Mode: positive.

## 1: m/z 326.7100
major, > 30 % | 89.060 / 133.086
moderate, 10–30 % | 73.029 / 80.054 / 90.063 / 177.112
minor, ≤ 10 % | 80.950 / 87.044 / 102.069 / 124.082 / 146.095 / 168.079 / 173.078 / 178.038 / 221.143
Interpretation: By mass alone: 89.060 C4H9O2+, 73.029 C3H5O2+. Often a marker: 89.060 (polyethylene glycol unit); isomers are possible. It comes off at 209 s.

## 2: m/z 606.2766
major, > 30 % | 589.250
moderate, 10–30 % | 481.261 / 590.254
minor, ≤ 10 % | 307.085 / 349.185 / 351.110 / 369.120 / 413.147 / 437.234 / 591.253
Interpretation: Precursor loses NH3 to 589.250. It comes off at 178 s.

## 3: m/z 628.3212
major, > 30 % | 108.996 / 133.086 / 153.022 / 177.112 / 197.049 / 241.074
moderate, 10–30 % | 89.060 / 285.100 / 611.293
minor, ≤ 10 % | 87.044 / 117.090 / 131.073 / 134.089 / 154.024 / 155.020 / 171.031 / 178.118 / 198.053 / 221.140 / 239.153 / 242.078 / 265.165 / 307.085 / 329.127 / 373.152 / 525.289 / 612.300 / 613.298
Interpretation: Precursor loses NH3 to 611.293. By mass alone: 89.060 C4H9O2+. Often a marker: 89.060 (polyethylene glycol unit); isomers are possible. It comes off at 184 s.

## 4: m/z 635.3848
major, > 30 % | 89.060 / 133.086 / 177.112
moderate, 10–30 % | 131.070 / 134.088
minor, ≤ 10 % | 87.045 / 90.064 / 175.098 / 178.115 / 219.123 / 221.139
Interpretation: Likely HO-PEG14-OH, OCCOCCOCCOCCOCCOCCOCCOCCOCCOCCOCCOCCOCCOCCO (C28H58O15, [M+H]+). Likely class: Organooxygen compounds. (p = 0.81). It comes off at 210 s.
Peak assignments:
89.060 C4H9O2+ from *CCOCCO
87.045 C4H7O2+
Candidates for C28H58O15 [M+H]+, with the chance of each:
HO-PEG14-OH, OCCOCCOCCOCCOCCOCCOCCOCCOCCOCCOCCOCCOCCOCCO, p=0.81
other, p=0.19

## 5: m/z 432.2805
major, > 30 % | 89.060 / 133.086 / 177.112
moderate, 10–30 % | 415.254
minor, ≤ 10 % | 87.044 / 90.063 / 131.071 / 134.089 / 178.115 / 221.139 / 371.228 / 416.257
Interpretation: Likely Nonaethylene glycol, OCCOCCOCCOCCOCCOCCOCCOCCOCCO (C18H38O10, [M+NH4]+). Likely class: Organooxygen compounds. (p = 0.88). It comes off at 180 s.
Peak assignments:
415.254 C18H39O10+
89.060 C4H9O2+ from *CCOCCO
87.044 C4H7O2+
Candidates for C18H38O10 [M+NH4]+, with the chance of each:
Nonaethylene glycol, OCCOCCOCCOCCOCCOCCOCCOCCOCCO, p=0.88
other, p=0.12

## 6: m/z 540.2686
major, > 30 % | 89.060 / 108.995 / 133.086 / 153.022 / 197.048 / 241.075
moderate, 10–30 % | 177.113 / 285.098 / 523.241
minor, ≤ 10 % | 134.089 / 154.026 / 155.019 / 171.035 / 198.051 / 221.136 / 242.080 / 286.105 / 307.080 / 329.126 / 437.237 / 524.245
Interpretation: Precursor loses NH3 to 523.241. By mass alone: 89.060 C4H9O2+. Often a marker: 89.060 (polyethylene glycol unit); isomers are possible. It comes off at 171 s.

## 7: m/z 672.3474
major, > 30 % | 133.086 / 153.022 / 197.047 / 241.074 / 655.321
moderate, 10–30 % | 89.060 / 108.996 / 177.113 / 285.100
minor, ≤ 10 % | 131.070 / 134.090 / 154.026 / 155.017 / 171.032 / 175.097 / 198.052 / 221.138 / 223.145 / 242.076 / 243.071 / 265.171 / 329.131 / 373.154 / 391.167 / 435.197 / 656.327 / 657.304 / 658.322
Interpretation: Tentative composition C26H58NO16S+. (p = 0.89). It comes off at 189 s.
Peak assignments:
655.321 C26H55O16S+
285.100 C10H21O7S+
241.074 C8H17O6S+
155.017 C7H7O2S+
153.022 C4H9O4S+
108.996 C2H5O3S+
89.060 C4H9O2+

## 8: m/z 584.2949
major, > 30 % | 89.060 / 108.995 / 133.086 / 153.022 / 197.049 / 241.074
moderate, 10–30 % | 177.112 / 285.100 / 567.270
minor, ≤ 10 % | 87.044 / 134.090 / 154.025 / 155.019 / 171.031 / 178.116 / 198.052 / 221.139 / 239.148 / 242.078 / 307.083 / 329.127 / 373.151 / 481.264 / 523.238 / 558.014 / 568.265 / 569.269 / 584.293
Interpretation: Precursor loses NH3 to 567.270. By mass alone: 89.060 C4H9O2+. Often a marker: 89.060 (polyethylene glycol unit); isomers are possible. It comes off at 177 s.

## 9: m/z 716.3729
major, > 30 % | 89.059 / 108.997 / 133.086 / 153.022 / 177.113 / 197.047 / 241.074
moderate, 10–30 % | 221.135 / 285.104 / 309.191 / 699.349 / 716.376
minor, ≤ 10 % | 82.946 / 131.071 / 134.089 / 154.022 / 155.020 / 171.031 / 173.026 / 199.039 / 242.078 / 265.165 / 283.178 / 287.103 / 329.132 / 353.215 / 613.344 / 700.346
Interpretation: Precursor loses NH3 to 699.349. By mass alone: 89.059 C4H9O2+. Often a marker: 89.059 (polyethylene glycol unit); isomers are possible. It comes off at 194 s.

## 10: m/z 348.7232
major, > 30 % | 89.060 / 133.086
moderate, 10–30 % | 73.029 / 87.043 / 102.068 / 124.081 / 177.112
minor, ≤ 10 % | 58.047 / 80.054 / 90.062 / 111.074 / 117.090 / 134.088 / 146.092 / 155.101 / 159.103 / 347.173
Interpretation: By mass alone: 89.060 C4H9O2+, 87.043 C4H7O2+, 73.029 C3H5O2+. Often a marker: 89.060 (polyethylene glycol unit); isomers are possible. It comes off at 214 s.

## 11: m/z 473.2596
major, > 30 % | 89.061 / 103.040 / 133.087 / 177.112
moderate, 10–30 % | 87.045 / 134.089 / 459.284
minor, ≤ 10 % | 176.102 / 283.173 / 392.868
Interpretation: Ion C20H41O12+, likely [M+H]+ of C20H40O12; structure open. (p = 0.87). It comes off at 191 s.
Peak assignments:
103.040 C4H7O3+
87.045 C4H7O2+

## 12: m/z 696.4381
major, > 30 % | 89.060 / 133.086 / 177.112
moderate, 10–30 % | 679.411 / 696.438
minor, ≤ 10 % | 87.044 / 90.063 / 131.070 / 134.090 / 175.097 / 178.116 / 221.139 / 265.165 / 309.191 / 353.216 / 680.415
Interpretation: Likely HO-PEG15-OH, OCCOCCOCCOCCOCCOCCOCCOCCOCCOCCOCCOCCOCCOCCOCCO (C30H62O16, [M+NH4]+). (p = 0.76). It comes off at 214 s.
Peak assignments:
696.438 precursor
679.411 C30H63O16+
89.060 C4H9O2+ from *CCOCCO
87.044 C4H7O2+
Candidates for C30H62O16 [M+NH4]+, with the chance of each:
HO-PEG15-OH, OCCOCCOCCOCCOCCOCCOCCOCCOCCOCCOCCOCCOCCOCCOCCO, p=0.76
other, p=0.24

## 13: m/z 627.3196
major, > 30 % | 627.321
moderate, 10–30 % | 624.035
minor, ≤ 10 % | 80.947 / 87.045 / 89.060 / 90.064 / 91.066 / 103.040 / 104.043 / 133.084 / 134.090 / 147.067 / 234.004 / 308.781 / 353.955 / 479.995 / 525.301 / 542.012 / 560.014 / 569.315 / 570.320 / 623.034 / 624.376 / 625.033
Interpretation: By mass alone: 103.040 C4H7O3+, 89.060 C4H9O2+, 87.045 C4H7O2+. It comes off at 208 s.

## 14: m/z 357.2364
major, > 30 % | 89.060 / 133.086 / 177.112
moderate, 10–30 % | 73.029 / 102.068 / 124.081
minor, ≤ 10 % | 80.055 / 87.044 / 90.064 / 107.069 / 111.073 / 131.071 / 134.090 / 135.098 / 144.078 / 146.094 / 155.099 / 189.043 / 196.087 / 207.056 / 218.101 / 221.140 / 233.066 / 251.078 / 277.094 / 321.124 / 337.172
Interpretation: By mass alone: 89.060 C4H9O2+, 87.044 C4H7O2+, 73.029 C3H5O2+. Often a marker: 89.060 (polyethylene glycol unit); isomers are possible. It comes off at 214 s.

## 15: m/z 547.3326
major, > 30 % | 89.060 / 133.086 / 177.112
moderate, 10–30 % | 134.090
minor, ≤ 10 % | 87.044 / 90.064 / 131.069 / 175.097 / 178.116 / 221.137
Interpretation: [M+H]+ of C24H50O13; best candidate, uncertain: dodecaethylene glycol, OCCOCCOCCOCCOCCOCCOCCOCCOCCOCCOCCOCCO. (p = 0.70). It comes off at 200 s.
Peak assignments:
89.060 C4H9O2+
87.044 C4H7O2+
Candidates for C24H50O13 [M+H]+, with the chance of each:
dodecaethylene glycol, OCCOCCOCCOCCOCCOCCOCCOCCOCCOCCOCCOCCO, p=0.70
other, p=0.30

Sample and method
Acquired on: maXis
Run type: blank
Method: C18 RP-UHPLC, Bruker maXis Impact
Dataset: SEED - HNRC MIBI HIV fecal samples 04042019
Keywords: CMI, SEED, HIV, fecal, Human
